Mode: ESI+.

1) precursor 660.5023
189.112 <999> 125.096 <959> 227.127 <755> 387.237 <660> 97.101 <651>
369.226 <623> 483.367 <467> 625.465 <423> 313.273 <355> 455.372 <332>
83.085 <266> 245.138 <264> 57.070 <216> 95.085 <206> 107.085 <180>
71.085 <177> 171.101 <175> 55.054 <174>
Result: Tentative composition C36H70NO9+. RT = 9.2 min.
Peak formulas, by exact mass: 625.465 C36H65O8+ (H2O + NH3 lost); 483.367 C28H51O6+; 455.372 C27H51O5+; 387.237 C20H35O7+; 313.273 C19H37O3+; 245.138 C12H21O5+; 227.127 C12H19O4+; 189.112 C9H17O4+; 171.101 C9H15O3+; 125.096 C8H13O+; 107.085 C8H11+; 97.101 C7H13+; 95.085 C7H11+; 83.085 C6H11+; 71.085 C5H11+; 57.070 C4H9+; 55.054 C4H7+

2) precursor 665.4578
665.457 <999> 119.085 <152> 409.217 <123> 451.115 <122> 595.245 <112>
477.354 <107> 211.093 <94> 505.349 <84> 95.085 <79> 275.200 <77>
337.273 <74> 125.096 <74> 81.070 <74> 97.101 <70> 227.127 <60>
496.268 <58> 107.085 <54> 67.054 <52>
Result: Tentative composition C36H66NaO9+. RT = 9.2 min.
Peak formulas, by exact mass: 665.457 C36H66NaO9+ (precursor); 505.349 C28H50NaO6+; 477.354 C27H50NaO5+; 409.217 C20H34NaO7+; 337.273 C21H37O3+; 275.200 C18H27O2+; 227.127 C12H19O4+; 211.093 C9H16NaO4+; 125.096 C8H13O+; 119.085 C9H11+; 107.085 C8H11+; 97.101 C7H13+; 95.085 C7H11+; 81.070 C6H9+; 67.054 C5H7+

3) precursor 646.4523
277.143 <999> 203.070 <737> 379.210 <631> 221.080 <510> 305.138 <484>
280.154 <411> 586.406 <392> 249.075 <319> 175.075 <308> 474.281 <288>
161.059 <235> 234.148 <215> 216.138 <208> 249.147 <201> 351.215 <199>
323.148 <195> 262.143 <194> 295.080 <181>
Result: Not annotated. RT = 9.2 min

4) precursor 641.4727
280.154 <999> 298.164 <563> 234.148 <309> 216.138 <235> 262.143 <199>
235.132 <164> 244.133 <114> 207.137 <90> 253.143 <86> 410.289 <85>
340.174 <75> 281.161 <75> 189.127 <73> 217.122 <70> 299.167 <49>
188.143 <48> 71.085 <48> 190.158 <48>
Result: Tentative composition C35H65N2O8+. Estimated probability 0.67. RT = 9.2 min.
Peak formulas, by exact mass: 410.289 C23H40NO5+; 340.174 C17H26NO6+; 298.164 C15H24NO5+; 280.154 C15H22NO4+; 262.143 C15H20NO3+; 253.143 C14H21O4+; 244.133 C15H18NO2+; 235.132 C14H19O3+; 234.148 C14H20NO2+; 217.122 C14H17O2+; 216.138 C14H18NO+; 207.137 C13H19O2+; 190.158 C13H20N+; 189.127 C13H17O+; 188.143 C13H18N+; 71.085 C5H11+

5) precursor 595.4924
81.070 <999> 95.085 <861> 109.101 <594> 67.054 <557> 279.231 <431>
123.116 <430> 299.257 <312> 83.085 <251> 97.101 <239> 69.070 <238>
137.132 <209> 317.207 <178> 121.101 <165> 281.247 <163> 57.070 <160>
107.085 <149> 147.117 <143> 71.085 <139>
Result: Ion C36H67O6+, likely [M+H]+ of C36H66O6; structure open. Estimated probability 0.80. RT = 9.2 min.
Peak formulas, by exact mass: 299.257 C18H35O3+; 281.247 C18H33O2+; 279.231 C18H31O2+; 147.117 C11H15+; 137.132 C10H17+; 123.116 C9H15+; 121.101 C9H13+; 109.101 C8H13+; 107.085 C8H11+; 97.101 C7H13+; 95.085 C7H11+; 83.085 C6H11+; 81.070 C6H9+; 71.085 C5H11+; 69.070 C5H9+; 67.054 C5H7+; 57.070 C4H9+

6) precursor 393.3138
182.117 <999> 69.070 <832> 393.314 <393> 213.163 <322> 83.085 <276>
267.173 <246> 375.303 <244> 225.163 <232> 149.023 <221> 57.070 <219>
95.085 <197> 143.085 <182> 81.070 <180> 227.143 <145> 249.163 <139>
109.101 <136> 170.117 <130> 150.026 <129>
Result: Composition C28H41O+; not identified further. Class: Steroids and steroid derivatives. Estimated probability 0.96. RT = 9.2 min.
Peak formulas, by exact mass: 393.314 C28H41O+ (precursor); 375.303 C28H39+ (H2O lost); 267.173 C19H23O+; 249.163 C19H21+; 227.143 C16H19O+; 225.163 C17H21+; 213.163 C16H21+; 143.085 C11H11+; 109.101 C8H13+; 95.085 C7H11+; 83.085 C6H11+; 81.070 C6H9+; 69.070 C5H9+; 57.070 C4H9+

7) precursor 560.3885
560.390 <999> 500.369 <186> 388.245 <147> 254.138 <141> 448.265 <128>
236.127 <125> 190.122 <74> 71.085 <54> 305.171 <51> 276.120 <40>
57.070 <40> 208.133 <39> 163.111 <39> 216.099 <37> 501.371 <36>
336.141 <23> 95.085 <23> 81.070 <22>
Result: Ion C31H55NNaO6+, likely [M+Na]+ of C31H55NO6; structure open. This scan alone may not settle the call. Estimated probability 0.72. RT = 9.2 min.
Peak formulas, by exact mass: 560.390 C31H55NNaO6+ (precursor); 500.369 C29H51NNaO4+ (C2H4O2 lost); 448.265 C23H39NNaO6+; 388.245 C21H35NNaO4+; 336.141 C15H23NNaO6+; 305.171 C16H26NaO4+; 276.120 C13H19NNaO4+; 254.138 C13H20NO4+; 236.127 C13H18NO3+; 216.099 C11H15NNaO2+; 208.133 C12H18NO2+; 190.122 C12H16NO+; 163.111 C11H15O+; 95.085 C7H11+; 81.070 C6H9+; 71.085 C5H11+; 57.070 C4H9+

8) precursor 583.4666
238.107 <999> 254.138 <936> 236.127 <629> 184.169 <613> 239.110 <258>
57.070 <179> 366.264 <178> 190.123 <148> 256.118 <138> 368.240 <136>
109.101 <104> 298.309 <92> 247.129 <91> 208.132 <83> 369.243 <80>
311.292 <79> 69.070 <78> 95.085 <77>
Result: Small ions: 109.101 C8H13+, 95.085 C7H11+, 69.070 C5H9+, 57.070 C4H9+. RT = 9.2 min

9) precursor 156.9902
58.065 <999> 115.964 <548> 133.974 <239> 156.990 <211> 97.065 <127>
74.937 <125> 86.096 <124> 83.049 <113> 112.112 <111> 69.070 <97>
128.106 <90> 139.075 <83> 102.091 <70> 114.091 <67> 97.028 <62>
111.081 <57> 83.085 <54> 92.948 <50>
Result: Unknown. RT = 9.2 min

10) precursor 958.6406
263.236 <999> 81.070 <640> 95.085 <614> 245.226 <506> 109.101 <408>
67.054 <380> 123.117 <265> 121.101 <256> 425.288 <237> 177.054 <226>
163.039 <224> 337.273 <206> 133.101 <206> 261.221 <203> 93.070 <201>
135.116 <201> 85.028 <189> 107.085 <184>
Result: Small ions: 135.116 C10H15+, 133.101 C10H13+, 123.117 C9H15+, 121.101 C9H13+, 109.101 C8H13+, 107.085 C8H11+, 95.085 C7H11+, 93.070 C7H9+, 85.028 C4H5O2+, 81.070 C6H9+, 67.054 C5H7+. RT = 9.3 min

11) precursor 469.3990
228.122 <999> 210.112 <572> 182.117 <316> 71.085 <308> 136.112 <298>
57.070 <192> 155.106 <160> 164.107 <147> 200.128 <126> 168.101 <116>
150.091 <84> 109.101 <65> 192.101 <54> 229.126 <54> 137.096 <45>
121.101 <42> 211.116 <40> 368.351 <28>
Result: Formula candidates: C27H53N2O4+, score 0.78. The first would be C27H52N2O4 as [M+H]+. If C27H53N2O4+: peaks explained: 228.122 C11H18NO4+, 210.112 C11H16NO3+, 200.128 C10H18NO3+, 192.101 C11H14NO2+, 182.117 C10H16NO2+, 168.101 C9H14NO2+, 164.107 C10H14NO+, 155.106 C9H15O2+, 150.091 C9H12NO+, 137.096 C9H13O+, 136.112 C9H14N+, 121.101 C9H13+, 109.101 C8H13+, 71.085 C5H11+, 57.070 C4H9+. RT = 9.3 min

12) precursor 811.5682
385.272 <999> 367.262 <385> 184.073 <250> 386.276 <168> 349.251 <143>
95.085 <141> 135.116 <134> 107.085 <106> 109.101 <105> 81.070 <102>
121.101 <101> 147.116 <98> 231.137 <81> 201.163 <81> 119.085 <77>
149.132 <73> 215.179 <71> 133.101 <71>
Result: Small ions: 149.132 C11H17+, 147.116 C11H15+, 135.116 C10H15+, 133.101 C10H13+, 121.101 C9H13+, 119.085 C9H11+, 109.101 C8H13+, 107.085 C8H11+, 95.085 C7H11+, 81.070 C6H9+. RT = 9.3 min

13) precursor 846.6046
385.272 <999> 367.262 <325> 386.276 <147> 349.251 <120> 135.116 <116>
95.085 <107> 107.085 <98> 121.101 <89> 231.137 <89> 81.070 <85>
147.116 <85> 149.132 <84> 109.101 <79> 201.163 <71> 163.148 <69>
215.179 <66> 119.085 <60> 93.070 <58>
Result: Small ions: 163.148 C12H19+, 149.132 C11H17+, 147.116 C11H15+, 135.116 C10H15+, 121.101 C9H13+, 119.085 C9H11+, 109.101 C8H13+, 107.085 C8H11+, 95.085 C7H11+, 93.070 C7H9+, 81.070 C6H9+. RT = 9.3 min

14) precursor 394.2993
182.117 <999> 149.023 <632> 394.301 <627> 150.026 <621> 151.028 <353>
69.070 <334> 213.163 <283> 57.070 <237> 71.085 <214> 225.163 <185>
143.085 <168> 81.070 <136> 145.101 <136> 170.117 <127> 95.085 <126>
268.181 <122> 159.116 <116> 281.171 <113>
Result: Small ions: 170.117 C9H16NO2+, 159.116 C12H15+, 145.101 C11H13+, 143.085 C11H11+, 95.085 C7H11+, 81.070 C6H9+, 71.085 C5H11+, 69.070 C5H9+, 57.070 C4H9+. RT = 9.3 min

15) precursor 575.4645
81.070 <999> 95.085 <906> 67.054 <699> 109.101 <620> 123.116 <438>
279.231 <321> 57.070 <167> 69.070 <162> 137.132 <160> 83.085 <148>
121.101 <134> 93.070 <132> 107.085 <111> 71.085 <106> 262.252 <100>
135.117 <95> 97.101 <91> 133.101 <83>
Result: Tentative composition C36H63O5+. RT = 9.3 min.
Peak formulas, by exact mass: 279.231 C18H31O2+; 137.132 C10H17+; 135.117 C10H15+; 133.101 C10H13+; 123.116 C9H15+; 121.101 C9H13+; 109.101 C8H13+; 107.085 C8H11+; 97.101 C7H13+; 95.085 C7H11+; 93.070 C7H9+; 83.085 C6H11+; 81.070 C6H9+; 71.085 C5H11+; 69.070 C5H9+; 67.054 C5H7+; 57.070 C4H9+

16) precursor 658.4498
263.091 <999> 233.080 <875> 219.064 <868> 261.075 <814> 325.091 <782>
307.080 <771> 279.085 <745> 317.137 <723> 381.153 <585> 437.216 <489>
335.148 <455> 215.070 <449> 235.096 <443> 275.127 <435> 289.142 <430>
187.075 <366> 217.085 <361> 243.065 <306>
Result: Tentative composition C35H64NO10+. Estimated probability 0.67. RT = 9.3 min.
Peak formulas, by exact mass: 335.148 C18H23O6+; 325.091 C15H17O8+; 317.137 C18H21O5+; 307.080 C15H15O7+; 289.142 C17H21O4+; 279.085 C14H15O6+; 275.127 C16H19O4+; 263.091 C14H15O5+; 261.075 C14H13O5+; 243.065 C14H11O4+; 235.096 C13H15O4+; 233.080 C13H13O4+; 219.064 C12H11O4+; 217.085 C13H13O3+; 215.070 C13H11O3+; 187.075 C12H11O2+

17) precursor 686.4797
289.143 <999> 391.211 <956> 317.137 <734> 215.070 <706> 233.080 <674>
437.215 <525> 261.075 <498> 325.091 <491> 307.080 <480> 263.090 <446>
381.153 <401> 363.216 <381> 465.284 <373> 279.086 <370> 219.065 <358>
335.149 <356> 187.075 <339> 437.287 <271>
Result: Unassigned. RT = 9.3 min

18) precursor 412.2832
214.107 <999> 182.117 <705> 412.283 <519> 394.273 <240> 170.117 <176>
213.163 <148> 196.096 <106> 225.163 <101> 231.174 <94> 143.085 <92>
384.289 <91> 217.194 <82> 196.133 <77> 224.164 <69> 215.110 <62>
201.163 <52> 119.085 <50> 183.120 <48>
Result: Composition C26H38NO3+; not identified further. Class: Prenol lipids. Estimated probability 0.99. RT = 9.3 min.
Peak formulas, by exact mass: 412.283 C26H38NO3+ (precursor); 394.273 C26H36NO2+ (H2O lost); 384.289 C25H38NO2+ (CO lost); 231.174 C16H23O+; 225.163 C17H21+; 224.164 C13H22NO2+; 217.194 C16H25+; 213.163 C16H21+; 201.163 C15H21+; 196.133 C11H18NO2+; 196.096 C10H14NO3+; 182.117 C10H16NO2+; 170.117 C9H16NO2+; 143.085 C11H11+; 119.085 C9H11+

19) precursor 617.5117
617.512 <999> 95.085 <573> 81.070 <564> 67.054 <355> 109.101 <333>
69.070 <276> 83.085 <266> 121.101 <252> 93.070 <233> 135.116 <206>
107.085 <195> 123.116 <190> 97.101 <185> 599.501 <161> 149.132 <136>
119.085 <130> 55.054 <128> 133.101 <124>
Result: Tentative composition C39H69O5+. Estimated probability 0.70. RT = 9.3 min.
Peak formulas, by exact mass: 617.512 C39H69O5+ (precursor); 599.501 C39H67O4+ (H2O lost); 149.132 C11H17+; 135.116 C10H15+; 133.101 C10H13+; 123.116 C9H15+; 121.101 C9H13+; 119.085 C9H11+; 109.101 C8H13+; 107.085 C8H11+; 97.101 C7H13+; 95.085 C7H11+; 93.070 C7H9+; 83.085 C6H11+; 81.070 C6H9+; 69.070 C5H9+; 67.054 C5H7+; 55.054 C4H7+

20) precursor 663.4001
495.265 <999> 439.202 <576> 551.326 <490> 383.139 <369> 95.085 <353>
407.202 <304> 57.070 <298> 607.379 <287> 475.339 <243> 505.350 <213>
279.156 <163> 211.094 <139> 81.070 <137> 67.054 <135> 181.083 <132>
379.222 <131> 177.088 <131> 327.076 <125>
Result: Tentative composition C42H56NaO5+. The call may need more than this one scan. Estimated probability 0.64. RT = 9.3 min.
Peak formulas, by exact mass: 475.339 C27H48NaO5+; 379.222 C23H32NaO3+; 279.156 C14H24NaO4+; 211.094 C9H16NaO4+; 181.083 C8H14NaO3+; 177.088 C9H14NaO2+; 95.085 C7H11+; 81.070 C6H9+; 67.054 C5H7+; 57.070 C4H9+
Candidates for C42H56O5 [M+Na]+, with the chance of each: Crassostreaxanthin A acetate, CC(=O)CC1CC(C)C(C)(CC(=O)C(C)=CC=CC(C)=CC=CC=C(C)C=CC=C(C)C#CC2=C(C)CC(OC(C)=O)CC2(C)C)O1 0.18; none of these 0.82

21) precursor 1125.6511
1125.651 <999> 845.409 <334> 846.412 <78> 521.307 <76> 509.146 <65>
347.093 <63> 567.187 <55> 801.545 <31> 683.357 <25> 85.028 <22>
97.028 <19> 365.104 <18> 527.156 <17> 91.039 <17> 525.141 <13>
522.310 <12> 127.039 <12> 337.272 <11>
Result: Small ions: 97.028 C5H5O2+, 91.039 C3H7O3+, 85.028 C4H5O2+. RT = 9.3 min

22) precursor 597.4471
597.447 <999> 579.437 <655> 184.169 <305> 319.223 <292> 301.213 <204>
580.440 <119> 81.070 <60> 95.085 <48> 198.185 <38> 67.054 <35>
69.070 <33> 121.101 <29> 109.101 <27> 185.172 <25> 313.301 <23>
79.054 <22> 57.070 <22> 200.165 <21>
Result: Tentative composition C36H62NaO5+. Estimated probability 0.66. RT = 9.4 min.
Peak formulas, by exact mass: 597.447 C36H62NaO5+ (precursor); 579.437 C36H60NaO4+ (H2O lost); 319.223 C18H32NaO3+; 301.213 C18H30NaO2+; 121.101 C9H13+; 109.101 C8H13+; 95.085 C7H11+; 81.070 C6H9+; 69.070 C5H9+; 67.054 C5H7+
Candidates for C36H62O5 [M+Na]+, with the chance of each: CCC=CCC=CCC(O)CCCCCCCCC(=O)OC(CC=CCC=CCC)CCCCCCCCC(=O)O 0.09; CCCCCC1OC1CC=CCCCCCCCC(=O)OC(=O)CCCCCCCC=CCC1OC1CCCCC (in silico) 0.07; CCC=CCCC(O)CC=CCCCCCCCC(=O)OC(CC=CCCCCCCCC(=O)O)CCC=CCC 0.03; none of these 0.81

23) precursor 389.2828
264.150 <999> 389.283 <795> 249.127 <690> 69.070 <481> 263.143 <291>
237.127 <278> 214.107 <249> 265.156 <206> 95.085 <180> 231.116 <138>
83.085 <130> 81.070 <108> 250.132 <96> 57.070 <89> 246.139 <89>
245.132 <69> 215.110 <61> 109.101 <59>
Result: Tentative composition C28H37O+. This ion alone may not settle the call. Estimated probability 0.62. RT = 9.4 min.
Peak formulas, by exact mass: 389.283 C28H37O+ (precursor); 264.150 C19H20O+•; 263.143 C19H19O+; 249.127 C18H17O+; 245.132 C19H17+; 237.127 C17H17O+; 231.116 C18H15+; 109.101 C8H13+; 95.085 C7H11+; 83.085 C6H11+; 81.070 C6H9+; 69.070 C5H9+; 57.070 C4H9+

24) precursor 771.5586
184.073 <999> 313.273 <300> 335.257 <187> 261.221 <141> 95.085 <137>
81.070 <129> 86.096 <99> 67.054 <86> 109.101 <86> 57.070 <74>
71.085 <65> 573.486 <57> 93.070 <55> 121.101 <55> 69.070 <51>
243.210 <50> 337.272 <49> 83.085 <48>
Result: Small ions: 121.101 C9H13+, 109.101 C8H13+, 95.085 C7H11+, 93.070 C7H9+, 86.096 C5H12N+, 81.070 C6H9+, 71.085 C5H11+, 69.070 C5H9+, 67.054 C5H7+, 57.070 C4H9+. RT = 9.5 min

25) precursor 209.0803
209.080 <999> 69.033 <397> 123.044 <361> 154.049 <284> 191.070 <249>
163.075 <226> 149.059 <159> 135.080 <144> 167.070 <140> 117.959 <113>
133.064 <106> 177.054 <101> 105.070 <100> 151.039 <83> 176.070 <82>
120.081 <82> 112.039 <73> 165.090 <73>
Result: Neutral losses: H2O to 191.070, CH2O2 to 163.075, C2H4O2 to 149.059, C2H2O3 to 135.080. Small ions: 154.049 C7H8NO3+, 135.080 C9H11O+, 123.044 C7H7O2+, 105.070 C8H9+, 69.033 C4H5O+. RT = 9.5 min

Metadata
Species: Alternaria
MS platform: Q Exactive
Preparation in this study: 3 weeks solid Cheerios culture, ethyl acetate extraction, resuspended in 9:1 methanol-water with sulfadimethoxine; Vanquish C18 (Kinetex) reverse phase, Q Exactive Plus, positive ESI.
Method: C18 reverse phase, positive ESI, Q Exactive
Extract: ethyl acetate
Time: 3 weeks
Material: fungal culture extract
Study: Chemical and Genetic Fungal Diversity
